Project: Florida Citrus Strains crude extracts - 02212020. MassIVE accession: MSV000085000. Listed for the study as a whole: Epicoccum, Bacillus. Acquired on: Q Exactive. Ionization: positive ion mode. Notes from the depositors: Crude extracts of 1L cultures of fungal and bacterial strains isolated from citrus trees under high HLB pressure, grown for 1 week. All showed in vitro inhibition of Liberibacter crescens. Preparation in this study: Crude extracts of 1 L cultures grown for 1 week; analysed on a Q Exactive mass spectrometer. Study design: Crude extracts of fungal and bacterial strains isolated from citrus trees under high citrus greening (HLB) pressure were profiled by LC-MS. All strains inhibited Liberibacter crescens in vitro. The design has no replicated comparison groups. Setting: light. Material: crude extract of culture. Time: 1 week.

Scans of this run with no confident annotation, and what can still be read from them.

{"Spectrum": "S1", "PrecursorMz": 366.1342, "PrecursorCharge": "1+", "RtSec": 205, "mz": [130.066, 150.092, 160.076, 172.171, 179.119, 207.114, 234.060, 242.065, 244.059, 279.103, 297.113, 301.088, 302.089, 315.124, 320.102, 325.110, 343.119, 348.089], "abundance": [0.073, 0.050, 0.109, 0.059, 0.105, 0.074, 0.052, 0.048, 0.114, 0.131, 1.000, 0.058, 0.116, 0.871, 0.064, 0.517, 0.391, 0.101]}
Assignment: Ranked ion formulas (unconfirmed): C21H20NO5+ 0.68; C13H24N3O7S+ 0.24. If right, neutral C21H19NO5, [M+H]+. If C21H20NO5+: main product ions: 325.110 C19H17O5+, 301.088 C20H13O3+, 297.113 C18H17O4+, 279.103 C18H15O3+, 160.076 C10H10NO+, 150.092 C9H12NO+, 130.066 C9H8N+.

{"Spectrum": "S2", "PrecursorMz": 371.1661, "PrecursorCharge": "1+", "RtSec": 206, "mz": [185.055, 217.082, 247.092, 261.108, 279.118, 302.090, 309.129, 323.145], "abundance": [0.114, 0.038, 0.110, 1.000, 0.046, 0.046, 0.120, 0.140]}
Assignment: Tentatively COCN(CO)c1nc(N(CO)CO)nc(N(COC)COC)n1 or a related isomer (C12H24N6O6, [M+Na]+). Likely class: Organonitrogen compounds. Another ion of the same compound would help confirm this.
Peak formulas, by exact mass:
- 323.145 C11H20N6NaO4+ (loss of CH4O2)
- 309.129 C10H18N6NaO4+ (loss of C2H6O2)
- 279.118 C9H16N6NaO3+ (loss of C3H8O3)

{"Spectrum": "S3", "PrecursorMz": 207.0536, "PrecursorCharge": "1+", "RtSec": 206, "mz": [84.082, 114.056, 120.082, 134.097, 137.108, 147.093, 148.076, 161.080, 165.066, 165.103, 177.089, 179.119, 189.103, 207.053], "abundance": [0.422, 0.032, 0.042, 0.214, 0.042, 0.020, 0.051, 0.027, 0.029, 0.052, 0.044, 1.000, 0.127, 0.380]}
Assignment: Low-mass fragments fit 84.082 C5H10N+. Often a marker: 84.082 (lysine or pipecolate immonium); isomers are possible.

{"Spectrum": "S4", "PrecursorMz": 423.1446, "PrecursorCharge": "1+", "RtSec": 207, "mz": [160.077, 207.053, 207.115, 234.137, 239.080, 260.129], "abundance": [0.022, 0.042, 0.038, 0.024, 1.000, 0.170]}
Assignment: Ranked ion formulas (unconfirmed): C16H27N2O9S+ 0.23.

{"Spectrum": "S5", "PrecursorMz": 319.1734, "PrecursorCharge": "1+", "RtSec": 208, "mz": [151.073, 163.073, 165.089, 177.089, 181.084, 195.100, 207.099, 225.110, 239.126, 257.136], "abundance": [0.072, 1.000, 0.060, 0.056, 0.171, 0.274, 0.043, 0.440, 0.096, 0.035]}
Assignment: Tentatively COCN(CO)c1nc(NCO)nc(N(COC)COC)n1 or a related isomer (C11H22N6O5, [M+H]+).
Structure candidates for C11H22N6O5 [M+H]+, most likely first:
- COCN(CO)c1nc(NCO)nc(N(COC)COC)n1 (0.30)
- COCNc1nc(N(CO)COC)nc(N(CO)COC)n1 (0.24)
- something else (0.46)
Peak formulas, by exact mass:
- 239.126 C9H15N6O2+ (loss of C2H8O3)
- 225.110 C8H13N6O2+ (loss of C3H10O3)
- 195.100 C6H15N2O5+
- 181.084 C5H13N2O5+

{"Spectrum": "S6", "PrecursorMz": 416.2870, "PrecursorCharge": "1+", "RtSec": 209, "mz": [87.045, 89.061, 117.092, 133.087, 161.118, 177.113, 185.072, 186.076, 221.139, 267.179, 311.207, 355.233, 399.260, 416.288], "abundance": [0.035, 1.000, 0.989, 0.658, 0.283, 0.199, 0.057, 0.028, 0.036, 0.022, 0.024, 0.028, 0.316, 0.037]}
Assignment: Likely 3,6,9,12,15,18,21,24-octaoxahexacosan-1-ol, CCOCCOCCOCCOCCOCCOCCOCCOCCO (C18H38O9, [M+NH4]+). Likely class: Organooxygen compounds.
Structure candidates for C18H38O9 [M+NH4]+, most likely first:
- 3,6,9,12,15,18,21,24-octaoxahexacosan-1-ol, CCOCCOCCOCCOCCOCCOCCOCCOCCO (0.72)
- something else (0.28)
Peak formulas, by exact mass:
- 416.288 precursor
- 399.260 C18H39O9+ (loss of NH3)
- 177.113 C8H17O4+
- 161.118 C8H17O3+ from *CCOCCOCCOCC
- 133.087 C6H13O3+
- 117.092 C6H13O2+ from *CCOCCOCC
- 89.061 C4H9O2+

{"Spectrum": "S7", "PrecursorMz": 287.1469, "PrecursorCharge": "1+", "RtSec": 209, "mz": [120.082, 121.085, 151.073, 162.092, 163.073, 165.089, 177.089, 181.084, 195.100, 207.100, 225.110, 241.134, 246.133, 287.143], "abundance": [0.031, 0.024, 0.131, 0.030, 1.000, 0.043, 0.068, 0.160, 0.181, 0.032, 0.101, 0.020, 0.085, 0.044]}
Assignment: No confident match or formula.

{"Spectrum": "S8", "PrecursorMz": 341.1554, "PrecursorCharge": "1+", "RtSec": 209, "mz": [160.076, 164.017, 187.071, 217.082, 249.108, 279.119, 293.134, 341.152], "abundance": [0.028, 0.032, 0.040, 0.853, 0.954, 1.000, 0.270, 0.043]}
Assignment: Likely formula C11H22N6O5 ([M+Na]+, ion C11H22N6NaO5+).
Structure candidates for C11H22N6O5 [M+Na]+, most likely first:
- COCNc1nc(N(CO)COC)nc(N(CO)COC)n1 (0.20)
- COCN(CO)c1nc(NCO)nc(N(COC)COC)n1 (0.17)
- something else (0.63)
Peak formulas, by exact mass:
- 293.134 C10H18N6NaO3+ (loss of CH4O2)
- 279.119 C9H16N6NaO3+ (loss of C2H6O2)
- 249.108 C8H14N6NaO2+ (loss of C3H8O3)
- 217.082 C6H11N5O4+•
